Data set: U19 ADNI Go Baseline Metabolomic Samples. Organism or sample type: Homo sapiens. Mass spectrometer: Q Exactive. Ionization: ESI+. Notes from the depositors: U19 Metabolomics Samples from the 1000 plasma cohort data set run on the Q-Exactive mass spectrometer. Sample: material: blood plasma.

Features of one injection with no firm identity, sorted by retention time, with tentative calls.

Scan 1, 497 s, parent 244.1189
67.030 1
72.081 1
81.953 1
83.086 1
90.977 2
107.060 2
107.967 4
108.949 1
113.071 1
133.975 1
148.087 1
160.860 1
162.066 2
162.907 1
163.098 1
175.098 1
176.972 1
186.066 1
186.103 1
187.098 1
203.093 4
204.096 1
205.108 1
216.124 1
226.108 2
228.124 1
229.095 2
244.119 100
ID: Losses from the precursor: H2O to 226.108, CO to 216.124. Fragments with one fitting formula: 162.066 C8H8N3O+, 148.087 C8H10N3+, 113.071 C5H9N2O+, 107.060 C6H7N2+, 72.081 C4H10N+. No confident formula. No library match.

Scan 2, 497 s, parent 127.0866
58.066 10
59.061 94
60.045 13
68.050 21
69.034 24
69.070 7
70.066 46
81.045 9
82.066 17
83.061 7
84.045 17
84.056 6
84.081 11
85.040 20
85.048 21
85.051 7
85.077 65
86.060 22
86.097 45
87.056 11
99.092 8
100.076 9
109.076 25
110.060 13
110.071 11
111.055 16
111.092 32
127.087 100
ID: Likely formula C6H10N2O ([M+H]+, ion C6H11N2O+). Estimated probability 0.85.
Fragment ions: 58.066 C3H8N+ loss of C3H3NO; 59.061 C2H7N2+ loss of C4H4O; 60.045 C2H6NO+ loss of C4H5N; 68.050 C4H6N+ loss of C2H5NO; 69.034 C4H5O+ loss of C2H6N2; 69.070 C5H9+ loss of CH2N2O; 70.066 C4H8N+ loss of C2H3NO; 81.045 C4H5N2+ loss of C2H6O; 82.066 C5H8N+ loss of CH3NO; 83.061 C4H7N2+ loss of C2H4O; 84.045 C4H6NO+ loss of C2H5N; 84.081 C5H10N+ loss of HNCO; 85.040 C3H5N2O+ loss of C3H6; 85.077 C4H9N2+ loss of C2H2O; 86.060 C4H8NO+ loss of C2H3N; 87.056 C3H7N2O+ loss of C3H4; 99.092 C5H11N2+ loss of CO; 100.076 C5H10NO+ loss of HCN; 109.076 C6H9N2+ loss of H2O; 110.060 C6H8NO+ loss of NH3; 111.055 C5H7N2O+ loss of CH4; 127.087 C6H11N2O+ (precursor)

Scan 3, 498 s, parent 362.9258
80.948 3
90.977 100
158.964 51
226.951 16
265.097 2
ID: Likely salt cluster ion: C5H5O10Na6+. Estimated probability 0.94.

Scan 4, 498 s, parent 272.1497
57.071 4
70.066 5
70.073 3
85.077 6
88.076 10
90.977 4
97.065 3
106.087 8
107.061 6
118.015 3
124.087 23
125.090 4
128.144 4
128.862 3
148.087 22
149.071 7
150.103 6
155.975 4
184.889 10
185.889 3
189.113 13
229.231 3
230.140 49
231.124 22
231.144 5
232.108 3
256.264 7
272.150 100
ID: Losses from the precursor: C2H2O to 230.140. Fragments with one fitting formula: 150.103 C8H12N3+, 148.087 C8H10N3+, 128.144 C8H18N+, 124.087 C6H10N3+, 107.061 C6H7N2+, 106.087 C4H12NO2+, 97.065 C6H9O+, 88.076 C4H10NO+, 85.077 C4H9N2+. No confident formula. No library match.

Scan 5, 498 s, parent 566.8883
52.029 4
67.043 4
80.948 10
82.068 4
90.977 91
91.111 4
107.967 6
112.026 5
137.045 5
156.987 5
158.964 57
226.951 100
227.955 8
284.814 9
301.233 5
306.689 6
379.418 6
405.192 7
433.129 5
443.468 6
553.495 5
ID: Reads as inorganic or metal-containing ion. Estimated probability 0.80.

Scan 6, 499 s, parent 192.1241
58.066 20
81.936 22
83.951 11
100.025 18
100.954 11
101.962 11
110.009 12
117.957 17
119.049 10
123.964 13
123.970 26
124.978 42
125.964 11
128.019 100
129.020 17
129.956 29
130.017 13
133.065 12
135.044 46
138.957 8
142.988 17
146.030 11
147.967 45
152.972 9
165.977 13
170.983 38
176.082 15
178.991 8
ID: Composition C9H14N5+; not identified further. This scan alone may not settle the call. Much of the strong signal is not assigned to this ion.

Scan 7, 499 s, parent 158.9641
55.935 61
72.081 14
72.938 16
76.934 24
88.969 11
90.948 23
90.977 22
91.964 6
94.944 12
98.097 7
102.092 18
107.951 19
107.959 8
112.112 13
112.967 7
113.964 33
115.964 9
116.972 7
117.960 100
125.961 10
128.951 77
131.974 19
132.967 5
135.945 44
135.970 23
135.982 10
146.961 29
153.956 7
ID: Reads as inorganic or metal-containing ion. Estimated probability 0.80.

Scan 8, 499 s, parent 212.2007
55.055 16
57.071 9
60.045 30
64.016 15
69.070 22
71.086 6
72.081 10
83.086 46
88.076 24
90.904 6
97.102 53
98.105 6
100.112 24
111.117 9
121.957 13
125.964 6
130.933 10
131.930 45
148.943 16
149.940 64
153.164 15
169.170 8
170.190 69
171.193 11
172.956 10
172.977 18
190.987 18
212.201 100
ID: Likely formula C13H25NO ([M+H]+, ion C13H26NO+). Estimated probability 0.85.
Fragment ions: 55.055 C4H7+; 57.071 C4H9+; 60.045 C2H6NO+; 69.070 C5H9+; 71.086 C5H11+; 72.081 C4H10N+; 83.086 C6H11+; 88.076 C4H10NO+; 97.102 C7H13+; 100.112 C6H14N+; 111.117 C8H15+; 153.164 C11H21+ loss of C2H5NO; 170.190 C11H24N+ loss of C2H2O; 212.201 C13H26NO+ (precursor)
